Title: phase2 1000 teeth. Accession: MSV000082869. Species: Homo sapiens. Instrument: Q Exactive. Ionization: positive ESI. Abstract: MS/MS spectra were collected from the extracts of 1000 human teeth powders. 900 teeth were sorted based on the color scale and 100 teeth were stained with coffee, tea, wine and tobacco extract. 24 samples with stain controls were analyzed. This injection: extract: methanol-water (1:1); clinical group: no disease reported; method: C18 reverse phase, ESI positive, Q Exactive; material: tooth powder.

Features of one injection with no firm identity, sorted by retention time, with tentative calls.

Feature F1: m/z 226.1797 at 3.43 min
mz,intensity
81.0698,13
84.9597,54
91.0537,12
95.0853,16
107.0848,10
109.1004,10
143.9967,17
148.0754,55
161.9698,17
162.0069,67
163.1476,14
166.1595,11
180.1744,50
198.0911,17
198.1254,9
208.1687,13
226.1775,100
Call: The ion is C13H24NO2+.

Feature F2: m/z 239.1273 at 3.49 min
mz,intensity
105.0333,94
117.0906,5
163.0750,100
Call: Formula candidates: C13H19O4+ 0.68. Top candidate: [M+H]+ of C13H18O4. If C13H19O4+: main product ions: 163.0750 C10H11O2+, 117.0906 C6H13O2+, 105.0333 C7H5O+.

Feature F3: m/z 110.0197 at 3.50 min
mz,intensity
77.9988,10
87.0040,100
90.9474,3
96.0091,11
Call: Likely magnesium adduct ion: MgC2H4N3O+.

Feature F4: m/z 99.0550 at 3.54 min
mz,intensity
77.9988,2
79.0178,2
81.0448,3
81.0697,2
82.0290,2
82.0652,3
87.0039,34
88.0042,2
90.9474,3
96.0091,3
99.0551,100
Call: Ion formula probably C4H7N2O+.

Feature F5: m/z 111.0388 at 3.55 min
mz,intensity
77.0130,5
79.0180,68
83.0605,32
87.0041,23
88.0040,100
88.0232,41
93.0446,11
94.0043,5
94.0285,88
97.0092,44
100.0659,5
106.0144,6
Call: Unknown.

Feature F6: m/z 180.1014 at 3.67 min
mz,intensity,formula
108.0802,3,
120.0441,4,C7H6NO+ (loss of C3H8O)
124.0754,2,
137.0467,25,C7H7NO2+•
138.1275,6,
152.0703,79,C8H10NO2+ (loss of C2H4)
165.0782,21,C9H11NO2+•
180.1014,100,precursor
Call: Tentatively ethyl 4-(methylamino)benzoate, CCOC(=O)c1ccc(NC)cc1 (C10H13NO2, [M+H]+).
Ranked candidates for C10H13NO2 [M+H]+: ethyl 4-(methylamino)benzoate, CCOC(=O)c1ccc(NC)cc1 0.54 | something else 0.46

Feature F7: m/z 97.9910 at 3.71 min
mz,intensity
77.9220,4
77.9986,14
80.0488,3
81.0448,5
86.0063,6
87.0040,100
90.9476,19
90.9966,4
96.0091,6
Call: Likely magnesium adduct ion: MgC2H4NS+.

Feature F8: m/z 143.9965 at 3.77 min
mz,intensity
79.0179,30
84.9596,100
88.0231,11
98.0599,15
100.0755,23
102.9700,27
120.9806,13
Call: Likely calcium adduct ion: CaC3H6NO3+.

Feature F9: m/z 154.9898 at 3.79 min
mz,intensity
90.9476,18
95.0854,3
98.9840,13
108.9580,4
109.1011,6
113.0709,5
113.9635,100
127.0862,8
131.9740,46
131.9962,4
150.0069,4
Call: Reads as inorganic or metal-containing ion.

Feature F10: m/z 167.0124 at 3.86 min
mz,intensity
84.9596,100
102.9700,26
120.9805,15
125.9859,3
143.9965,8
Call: Reads as inorganic or metal-containing ion.

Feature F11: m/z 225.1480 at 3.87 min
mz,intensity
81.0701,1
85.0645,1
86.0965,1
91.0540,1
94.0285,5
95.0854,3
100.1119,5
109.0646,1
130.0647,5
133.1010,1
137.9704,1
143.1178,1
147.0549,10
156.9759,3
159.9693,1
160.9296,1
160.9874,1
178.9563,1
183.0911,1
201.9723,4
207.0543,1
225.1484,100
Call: The ion is C13H21O3+. This scan alone may not settle the call.

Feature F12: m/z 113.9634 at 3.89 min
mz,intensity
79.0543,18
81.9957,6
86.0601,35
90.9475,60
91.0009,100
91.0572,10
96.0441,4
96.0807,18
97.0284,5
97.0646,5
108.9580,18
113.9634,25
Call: Unassigned.

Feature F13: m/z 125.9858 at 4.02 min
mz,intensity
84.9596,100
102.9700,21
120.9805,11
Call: Likely calcium adduct ion: CaC3H4NO2+.

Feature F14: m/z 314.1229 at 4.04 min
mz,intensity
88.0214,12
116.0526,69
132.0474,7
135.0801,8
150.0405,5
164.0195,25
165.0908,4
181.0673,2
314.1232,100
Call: Formula candidates: C15H24NO2S2+ 0.81. Top candidate: [M+H]+ of C15H23NO2S2. If C15H24NO2S2+: main product ions: 165.0908 C10H13O2+, 164.0195 C5H10NOS2+, 150.0405 C5H12NS2+, 135.0801 C9H11O+, 132.0474 C5H10NOS+, 116.0526 C5H10NS+, 88.0214 C3H6NS+.

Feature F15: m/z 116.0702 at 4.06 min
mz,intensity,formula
88.0756,100,C4H10NO+ (loss of CO)
92.9989,12,
98.0597,7,C5H8NO+ (loss of H2O)
98.0960,6,
116.0703,67,precursor
Call: C5H10NO2+; most likely C5H9NO2 as [M+H]+. No structure assigned.
